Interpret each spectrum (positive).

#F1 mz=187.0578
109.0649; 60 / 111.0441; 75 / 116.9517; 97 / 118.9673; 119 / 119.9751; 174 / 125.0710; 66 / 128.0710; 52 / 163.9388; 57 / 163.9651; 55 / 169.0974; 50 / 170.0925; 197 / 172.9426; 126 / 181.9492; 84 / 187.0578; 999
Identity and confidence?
Ion formula probably C6H12NaO5+. A better scan would help confirm this. Observed at 50 s.

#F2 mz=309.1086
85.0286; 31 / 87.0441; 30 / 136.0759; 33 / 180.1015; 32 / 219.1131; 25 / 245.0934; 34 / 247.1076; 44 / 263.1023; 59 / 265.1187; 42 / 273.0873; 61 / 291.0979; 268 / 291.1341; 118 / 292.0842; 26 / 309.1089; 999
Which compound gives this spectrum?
Likely formula C14H16N2O6 ([M+H]+, ion C14H17N2O6+). (p = 0.89). Observed at 59 s.
Peak assignments: 309.1089: C14H17N2O6+ precursor | 291.0979: C14H15N2O5+ (H2O lost) | 273.0873: C14H13N2O4+ (2 H2O lost) | 265.1187: C13H17N2O4+ (CO2 lost) | 263.1023: C13H15N2O4+ (CH2O2 lost) | 247.1076: C13H15N2O3+ (CH2O3 lost) | 219.1131: C12H15N2O2+ (C2H2O4 lost) | 180.1015: C10H14NO2+ | 136.0759: C8H10NO+ | 87.0441: C4H7O2+ | 85.0286: C4H5O2+
Chance of each structure for C14H16N2O6 [M+H]+: Indicaxanthin, O=C([O-])C1=CC(=CC=[N+]2CCCC2C(=O)O)CC(C(=O)O)N1 10% | none of these 90%

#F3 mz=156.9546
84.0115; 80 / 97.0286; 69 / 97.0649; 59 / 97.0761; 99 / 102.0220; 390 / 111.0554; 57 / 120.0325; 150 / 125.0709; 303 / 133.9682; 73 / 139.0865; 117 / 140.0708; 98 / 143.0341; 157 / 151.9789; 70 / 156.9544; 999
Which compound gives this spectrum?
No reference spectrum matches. No confident formula. Observed at 41 s.

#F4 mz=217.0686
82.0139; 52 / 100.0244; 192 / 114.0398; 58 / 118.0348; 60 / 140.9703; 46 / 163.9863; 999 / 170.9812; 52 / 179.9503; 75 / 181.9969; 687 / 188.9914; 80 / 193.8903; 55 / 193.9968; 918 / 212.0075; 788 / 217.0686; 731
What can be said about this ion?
Ion formula probably C7H14NaO6+. This ion alone may not settle the call. Some main peaks are unassigned, so the spectrum may be mixed. Observed at 47 s.

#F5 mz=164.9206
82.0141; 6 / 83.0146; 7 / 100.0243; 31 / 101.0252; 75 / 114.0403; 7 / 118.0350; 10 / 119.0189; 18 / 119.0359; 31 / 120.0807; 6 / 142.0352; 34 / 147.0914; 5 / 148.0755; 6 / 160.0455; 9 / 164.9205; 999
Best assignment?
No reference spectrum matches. No confident formula. Observed at 39 s.

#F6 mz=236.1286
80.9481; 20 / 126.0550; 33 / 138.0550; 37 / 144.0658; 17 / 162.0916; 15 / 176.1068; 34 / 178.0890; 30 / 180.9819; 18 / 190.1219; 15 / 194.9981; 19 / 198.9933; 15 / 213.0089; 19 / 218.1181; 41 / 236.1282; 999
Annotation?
Ion formula probably C13H18NO3+. Observed at 42 s.

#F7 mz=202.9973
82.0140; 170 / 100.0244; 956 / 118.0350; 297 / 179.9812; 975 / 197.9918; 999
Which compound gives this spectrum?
Reads as magnesium adduct ion (MgC4H7N2O4S+). (p = 0.50). Observed at 51 s.

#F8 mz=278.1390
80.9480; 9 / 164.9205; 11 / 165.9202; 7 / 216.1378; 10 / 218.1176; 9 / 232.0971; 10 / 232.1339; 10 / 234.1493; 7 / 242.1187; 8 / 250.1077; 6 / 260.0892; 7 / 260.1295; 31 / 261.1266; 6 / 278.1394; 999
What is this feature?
Composition C15H20NO4+; not identified further. A better scan would help confirm this. Observed at 44 s.

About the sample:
Source given for the study: environmental samples
Instrument: Q Exactive
Run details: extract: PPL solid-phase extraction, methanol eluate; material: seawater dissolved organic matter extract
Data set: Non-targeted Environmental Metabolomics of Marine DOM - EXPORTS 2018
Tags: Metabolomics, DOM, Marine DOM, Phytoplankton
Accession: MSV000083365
